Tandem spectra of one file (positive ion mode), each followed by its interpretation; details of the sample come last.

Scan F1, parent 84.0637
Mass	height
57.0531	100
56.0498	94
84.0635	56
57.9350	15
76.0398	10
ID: Composition C4H7N2+; not identified further. What was isolated is the M+1 isotope of that ion. tR 1030 s.

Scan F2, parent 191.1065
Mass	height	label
191.1067	100	precursor
173.1324	27
135.0804	10	C9H11O+ (C3H4O lost)
163.1115	8	C11H15O+ (CO lost)
107.0857	6	C8H11+ (C4H4O2 lost)
93.0700	6	C7H9+ (C5H6O2 lost)
173.0967	6	C12H13O+ (H2O lost)
131.0858	5	C10H11+ (C2H4O2 lost)
149.9310	5
108.9042	5
ID: Composition C12H15O2+; not identified further. tR 979 s.

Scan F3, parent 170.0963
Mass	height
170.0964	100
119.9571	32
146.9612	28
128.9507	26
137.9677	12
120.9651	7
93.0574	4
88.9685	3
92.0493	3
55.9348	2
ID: Composition C12H12N+; not identified further. tR 1017 s.

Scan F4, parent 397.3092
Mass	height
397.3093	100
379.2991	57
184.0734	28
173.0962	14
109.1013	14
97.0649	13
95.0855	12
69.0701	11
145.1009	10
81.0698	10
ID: Neutral losses: H2O to 379.2991. Small ions: 145.1009 C11H13+, 109.1013 C8H13+, 97.0649 C6H9O+, 95.0855 C7H11+, 81.0698 C6H9+, 69.0701 C5H9+. No confident formula. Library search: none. tR 963 s.

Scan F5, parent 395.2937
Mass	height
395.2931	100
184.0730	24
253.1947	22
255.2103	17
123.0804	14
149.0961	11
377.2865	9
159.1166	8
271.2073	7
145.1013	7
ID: Small ions: 159.1166 C12H15+, 149.0961 C10H13O+, 145.1013 C11H13+, 123.0804 C8H11O+. No confident formula. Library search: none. tR 1022 s.

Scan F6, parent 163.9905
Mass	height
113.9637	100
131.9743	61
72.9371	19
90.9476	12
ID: Likely inorganic or metal-containing ion. tR 1043 s.

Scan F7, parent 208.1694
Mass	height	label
115.9640	100
191.1429	79	C13H19O+ (NH3 lost)
208.1692	79	precursor
173.1324	78	C13H17+ (H2O + NH3 lost)
133.9746	49
107.0854	33	C8H11+
185.0056	32
116.9689	26
134.9709	23
81.0697	22	C6H9+
ID: Tentative composition C13H22NO+. tR 978 s.

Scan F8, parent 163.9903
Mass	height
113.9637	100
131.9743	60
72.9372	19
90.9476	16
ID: Likely inorganic or metal-containing ion. tR 969 s.

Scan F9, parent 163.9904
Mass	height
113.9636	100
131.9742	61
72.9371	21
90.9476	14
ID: Likely inorganic or metal-containing ion. tR 994 s.

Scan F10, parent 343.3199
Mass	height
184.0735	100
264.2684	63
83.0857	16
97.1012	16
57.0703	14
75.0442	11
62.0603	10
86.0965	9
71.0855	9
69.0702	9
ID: Small ions: 97.1012 C7H13+, 86.0965 C5H12N+, 83.0857 C6H11+, 75.0442 C3H7O2+, 71.0855 C5H11+, 69.0702 C5H9+, 62.0603 C2H8NO+, 57.0703 C4H9+. No confident formula. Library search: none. tR 1030 s.

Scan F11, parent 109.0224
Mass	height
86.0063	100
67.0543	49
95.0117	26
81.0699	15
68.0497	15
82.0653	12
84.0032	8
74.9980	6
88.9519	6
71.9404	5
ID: No confident formula. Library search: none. tR 969 s.

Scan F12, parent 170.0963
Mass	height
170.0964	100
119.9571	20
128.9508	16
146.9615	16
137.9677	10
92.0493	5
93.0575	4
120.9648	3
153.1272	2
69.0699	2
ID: Composition C12H12N+; not identified further. tR 979 s.

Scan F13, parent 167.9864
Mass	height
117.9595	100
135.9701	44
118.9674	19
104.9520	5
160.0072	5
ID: Likely inorganic or metal-containing ion. tR 992 s.

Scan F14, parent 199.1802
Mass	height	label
74.0964	100	C4H12N+
199.1807	71	precursor
100.0756	32	C5H10NO+ (C6H13N lost)
158.1543	18	C9H20NO+ (C2H3N lost)
181.1156	10
175.8808	4
83.0760	4
ID: Likely formula C11H22N2O ([M+H]+, ion C11H23N2O+). tR 1034 s.
Chance of each structure for C11H22N2O [M+H]+: 19% 3-cyclohexyl-1,1-diethylurea, CCN(CC)C(=O)NC1CCCCC1; 81% none of these

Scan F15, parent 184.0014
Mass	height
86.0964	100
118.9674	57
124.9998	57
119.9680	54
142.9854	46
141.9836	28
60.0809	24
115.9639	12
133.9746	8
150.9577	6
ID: Likely inorganic or metal-containing ion. tR 1006 s.

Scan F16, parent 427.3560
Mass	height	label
165.0910	100	C10H13O2+
69.0699	18	C5H9+
205.1222	16	C13H17O2+
427.3578	13	precursor
83.0854	12	C6H11+
184.0736	11
57.0701	9	C4H9+
324.3244	8
95.0853	8	C7H11+
191.1070	7	C12H15O2+
ID: Likely formula C29H46O2 ([M+H]+, ion C29H47O2+). Class: Prenol lipids. tR 994 s.
Chance of each structure for C29H46O2 [M+H]+: 49% CC(C)=CCCC(C)=CCCC(C)CCCC1(C)CCc2c(C)c(O)c(C)c(C)c2O1; 51% none of these

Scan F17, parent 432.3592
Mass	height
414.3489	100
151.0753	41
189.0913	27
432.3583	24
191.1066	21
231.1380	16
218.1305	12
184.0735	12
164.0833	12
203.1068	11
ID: Neutral losses: H2O to 414.3489. Candidate ion formulas, none certain: C26H46N3O2+ 0.59. The first would be C26H45N3O2 as [M+H]+. If C26H46N3O2+: assigned ions: 414.3489 C26H44N3O+, 231.1380 C15H19O2+, 203.1068 C13H15O2+, 191.1066 C12H15O2+, 189.0913 C12H13O2+, 151.0753 C9H11O2+. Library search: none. tR 1023 s.

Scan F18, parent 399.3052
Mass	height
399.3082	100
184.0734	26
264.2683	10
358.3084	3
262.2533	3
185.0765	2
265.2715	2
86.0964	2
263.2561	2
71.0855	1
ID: Small ions: 86.0964 C5H12N+, 71.0855 C5H11+. No confident formula. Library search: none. tR 965 s.

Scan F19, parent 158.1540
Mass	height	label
158.1540	100	precursor
102.0913	27	C5H12NO+ (C4H8 lost)
115.9642	6
57.0703	5	C4H9+
133.9746	5
92.0818	3
116.9677	3
117.9595	3
116.9607	3
100.8628	2
ID: Likely formula C9H19NO ([M+H]+, ion C9H20NO+). A better scan would help confirm this. tR 1024 s.
Chance of each structure for C9H19NO [M+H]+: 37% N,N-dibutylformamide, CCCCN(C=O)CCCC; 5% N-tert-butyl-2,2-dimethylpropanamide, CC(C)(C)NC(=O)C(C)(C)C; 58% none of these

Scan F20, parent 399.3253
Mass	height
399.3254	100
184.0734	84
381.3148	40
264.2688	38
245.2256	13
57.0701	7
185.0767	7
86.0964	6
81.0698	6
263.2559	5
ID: Neutral losses: H2O to 381.3148. Small ions: 86.0964 C5H12N+, 81.0698 C6H9+, 57.0701 C4H9+. No confident formula. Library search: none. tR 993 s.

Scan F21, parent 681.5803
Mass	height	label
367.3363	100	C27H43+
385.3451	89	C27H45O+
279.2318	43	C18H31O2+
95.0854	15	C7H11+
81.0700	13	C6H9+
105.0700	13	C8H9+
184.0738	12	C9H12O4+•
159.1170	12	C12H15+
109.1014	10	C8H13+
131.0857	9	C10H11+
ID: Tentative composition C45H77O4+. tR 990 s.

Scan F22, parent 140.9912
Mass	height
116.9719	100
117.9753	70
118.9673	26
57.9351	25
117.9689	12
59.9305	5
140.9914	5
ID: Likely inorganic or metal-containing ion. tR 1008 s.

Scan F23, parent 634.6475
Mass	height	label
266.2840	100	C18H36N+
616.6379	50	C42H82NO+ (H2O lost)
265.2715	49
264.2686	32	C18H34N+
368.3882	26	C24H50NO+
634.6473	21	precursor
284.2935	14
268.2997	6	C18H38N+
283.2814	6
69.0701	6	C5H9+
ID: Tentative composition C42H84NO2+. This spectrum alone may not be enough to confirm it. tR 978 s.

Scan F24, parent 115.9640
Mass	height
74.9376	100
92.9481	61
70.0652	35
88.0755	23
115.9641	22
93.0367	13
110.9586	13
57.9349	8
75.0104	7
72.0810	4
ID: Reads as nickel adduct ion (NiC2H4NO+). tR 994 s.

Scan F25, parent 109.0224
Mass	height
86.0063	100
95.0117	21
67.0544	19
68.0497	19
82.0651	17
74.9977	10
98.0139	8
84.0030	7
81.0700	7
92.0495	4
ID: No confident formula. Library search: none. tR 1010 s.

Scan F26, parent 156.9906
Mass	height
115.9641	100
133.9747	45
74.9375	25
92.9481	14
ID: Likely inorganic or metal-containing ion. tR 1005 s.

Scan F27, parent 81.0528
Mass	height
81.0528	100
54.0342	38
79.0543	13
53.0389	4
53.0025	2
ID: No confident formula. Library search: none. tR 1026 s.

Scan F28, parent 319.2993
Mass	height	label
319.2993	100	precursor
95.0855	37	C7H11+
81.0699	33	C6H9+
109.1012	27	C8H13+
123.1170	20	C9H15+
67.0544	16	C5H7+
301.2892	15	C22H37+ (H2O lost)
137.1326	11	C10H17+
121.1013	7	C9H13+
135.1170	6	C10H15+
ID: Likely formula C22H40O2 ([M+H-H2O]+, ion C22H39O+). Class: Fatty Acyls. tR 1042 s.

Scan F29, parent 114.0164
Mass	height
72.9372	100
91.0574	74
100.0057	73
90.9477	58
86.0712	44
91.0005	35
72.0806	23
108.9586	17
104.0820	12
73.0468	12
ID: No confident formula. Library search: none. tR 1000 s.

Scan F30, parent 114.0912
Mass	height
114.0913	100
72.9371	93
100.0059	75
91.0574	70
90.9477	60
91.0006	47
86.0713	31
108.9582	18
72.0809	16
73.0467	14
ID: Tentative composition C6H12NO+. Another ion of the same compound would help confirm this. tR 1008 s.

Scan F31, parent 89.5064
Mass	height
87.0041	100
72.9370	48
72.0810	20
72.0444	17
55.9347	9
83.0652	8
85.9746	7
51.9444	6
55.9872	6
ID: No confident formula. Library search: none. tR 1002 s.

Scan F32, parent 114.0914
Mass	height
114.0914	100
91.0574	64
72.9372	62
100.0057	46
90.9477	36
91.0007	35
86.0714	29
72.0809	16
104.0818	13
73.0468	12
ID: Composition C6H12NO+; not identified further. Another ion of the same compound would help confirm this. tR 963 s.

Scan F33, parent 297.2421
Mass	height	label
256.2633	100
279.2316	35	C18H31O2+ (H2O lost)
99.0805	27	C6H11O+
71.0856	18	C5H11+
95.0857	17	C7H11+
261.2213	17	C18H29O+ (2 H2O lost)
81.0699	16	C6H9+
147.1170	14	C11H15+
97.1013	12	C7H13+
109.1012	12	C8H13+
ID: Composition C18H33O3+; not identified further. tR 1022 s.

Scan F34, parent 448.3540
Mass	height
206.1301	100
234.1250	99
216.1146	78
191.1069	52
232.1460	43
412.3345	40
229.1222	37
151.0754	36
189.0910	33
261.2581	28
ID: Small ions: 151.0754 C9H11O2+. Candidate ion formulas, none certain: C24H51NO4P+ 0.36; C26H46N3O3+ 0.11. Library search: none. tR 977 s.

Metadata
Organism or sample type: Homo sapiens
Material: meconium
Method: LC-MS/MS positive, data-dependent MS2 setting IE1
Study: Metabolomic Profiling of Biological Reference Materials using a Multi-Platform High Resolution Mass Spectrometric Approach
